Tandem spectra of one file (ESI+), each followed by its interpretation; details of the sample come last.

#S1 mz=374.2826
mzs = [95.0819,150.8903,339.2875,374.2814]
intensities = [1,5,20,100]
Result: The ion is C22H41KNO+. Another ion of the same compound would help confirm this. It comes off at 3.9 min.

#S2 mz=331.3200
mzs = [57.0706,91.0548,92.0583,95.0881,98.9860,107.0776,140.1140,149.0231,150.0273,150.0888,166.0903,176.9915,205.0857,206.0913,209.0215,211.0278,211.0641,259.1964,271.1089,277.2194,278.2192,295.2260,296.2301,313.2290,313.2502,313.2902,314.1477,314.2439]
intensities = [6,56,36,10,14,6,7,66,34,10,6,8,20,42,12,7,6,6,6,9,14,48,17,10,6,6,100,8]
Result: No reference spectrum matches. No confident formula. Low-mass fragments fit 91.0548 C7H7+, 57.0706 C4H9+. Commonly read as 91.0548 (benzyl or tropylium), though other structures fit. It comes off at 3.9 min.

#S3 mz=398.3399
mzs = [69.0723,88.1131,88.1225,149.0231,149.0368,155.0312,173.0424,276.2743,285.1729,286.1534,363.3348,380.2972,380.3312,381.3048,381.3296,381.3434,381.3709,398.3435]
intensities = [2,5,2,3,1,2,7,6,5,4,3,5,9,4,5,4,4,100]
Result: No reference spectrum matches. No confident formula. Losses from the precursor: H2O to 380.3312. Low-mass fragments fit 88.1131 C5H14N+. It comes off at 4.0 min.

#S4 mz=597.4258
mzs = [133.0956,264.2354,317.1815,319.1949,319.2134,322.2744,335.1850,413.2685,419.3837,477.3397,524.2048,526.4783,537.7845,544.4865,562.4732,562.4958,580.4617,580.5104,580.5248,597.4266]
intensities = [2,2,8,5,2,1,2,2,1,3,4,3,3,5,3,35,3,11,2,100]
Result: Ion formula probably C36H62KO4+. Another ion of the same compound would help confirm this. It comes off at 4.0 min.

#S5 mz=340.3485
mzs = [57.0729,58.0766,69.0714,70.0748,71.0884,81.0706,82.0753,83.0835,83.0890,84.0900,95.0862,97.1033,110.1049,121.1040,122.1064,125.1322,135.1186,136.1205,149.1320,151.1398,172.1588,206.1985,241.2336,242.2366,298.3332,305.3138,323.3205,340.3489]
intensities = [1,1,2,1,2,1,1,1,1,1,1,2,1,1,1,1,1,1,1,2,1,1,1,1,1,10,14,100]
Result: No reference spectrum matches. No confident formula. Low-mass fragments fit 125.1322 C9H17+, 95.0862 C7H11+, 81.0706 C6H9+. It comes off at 4.5 min.

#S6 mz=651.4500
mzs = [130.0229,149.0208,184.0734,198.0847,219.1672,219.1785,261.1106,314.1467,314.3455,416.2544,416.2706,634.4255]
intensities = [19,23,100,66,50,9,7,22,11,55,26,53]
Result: Tentatively the lipid SM 31:6;O2 (C36H63N2O6P, [M+H]+). It comes off at 4.5 min.

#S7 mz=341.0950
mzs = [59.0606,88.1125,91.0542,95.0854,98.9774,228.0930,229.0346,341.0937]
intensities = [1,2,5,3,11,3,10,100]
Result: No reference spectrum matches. No confident formula. Low-mass fragments fit 95.0854 C7H11+, 91.0542 C7H7+, 88.1125 C5H14N+, 59.0606 C2H7N2+. Commonly read as 91.0542 (benzyl or tropylium), though other structures fit. It comes off at 5.1 min.

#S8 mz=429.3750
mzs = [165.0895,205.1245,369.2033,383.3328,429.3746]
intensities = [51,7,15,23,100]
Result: The ion is C29H49O2+. A better scan would help confirm this. It comes off at 5.1 min.

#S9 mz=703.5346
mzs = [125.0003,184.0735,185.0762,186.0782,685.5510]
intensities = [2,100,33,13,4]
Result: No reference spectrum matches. Candidate ion formulas, none certain: C38H76N2O7P+ (score 0.09, explains 87%). It comes off at 5.3 min.

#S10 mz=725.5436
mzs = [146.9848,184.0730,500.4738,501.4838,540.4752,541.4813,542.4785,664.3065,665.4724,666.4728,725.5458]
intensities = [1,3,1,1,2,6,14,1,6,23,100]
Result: Tentatively the lipid SM 34:2;O2 (C39H77N2O6P, [M+Na]+). What was isolated is the M+2 isotope of that ion. It comes off at 5.3 min.

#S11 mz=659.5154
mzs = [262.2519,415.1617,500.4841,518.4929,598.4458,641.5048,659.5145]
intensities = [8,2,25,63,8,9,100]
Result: Assigned ions: 641.5048 C36H70N2O5P+, 518.4929 C34H64NO2+, 500.4841 C34H62NO+, 262.2519 C18H32N+. Tentatively the lipid PE-Cer 34:2;O2 (C36H71N2O6P, [M+H]+). It comes off at 5.4 min.

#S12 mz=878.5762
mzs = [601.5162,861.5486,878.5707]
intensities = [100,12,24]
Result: The ion is C45H85NO13P+. A better scan would help confirm this. It comes off at 5.4 min.

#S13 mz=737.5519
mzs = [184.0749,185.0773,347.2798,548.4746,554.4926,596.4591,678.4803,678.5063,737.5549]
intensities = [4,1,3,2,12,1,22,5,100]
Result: Ion C40H79N2NaO6P+, likely [M+Na]+ of C40H79N2O6P; structure open. It comes off at 5.7 min.

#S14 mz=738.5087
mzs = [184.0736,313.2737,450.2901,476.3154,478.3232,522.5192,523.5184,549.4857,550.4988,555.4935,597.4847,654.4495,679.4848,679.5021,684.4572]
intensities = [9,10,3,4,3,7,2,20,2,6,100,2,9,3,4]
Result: Peaks explained: 549.4857 C35H65O4+, 313.2737 C19H37O3+, 184.0736 C5H15NO4P+. The ion is C41H73NO8P+. It comes off at 6.1 min.

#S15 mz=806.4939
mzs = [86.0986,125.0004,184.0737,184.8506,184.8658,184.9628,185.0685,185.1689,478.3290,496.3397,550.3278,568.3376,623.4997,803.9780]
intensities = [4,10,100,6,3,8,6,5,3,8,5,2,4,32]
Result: Ion formula probably C42H74NNaO10P+. Another ion of the same compound would help confirm this. It comes off at 6.1 min.

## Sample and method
This injection: method: reversed phase LC-QTOF; run type: pooled QC
Project: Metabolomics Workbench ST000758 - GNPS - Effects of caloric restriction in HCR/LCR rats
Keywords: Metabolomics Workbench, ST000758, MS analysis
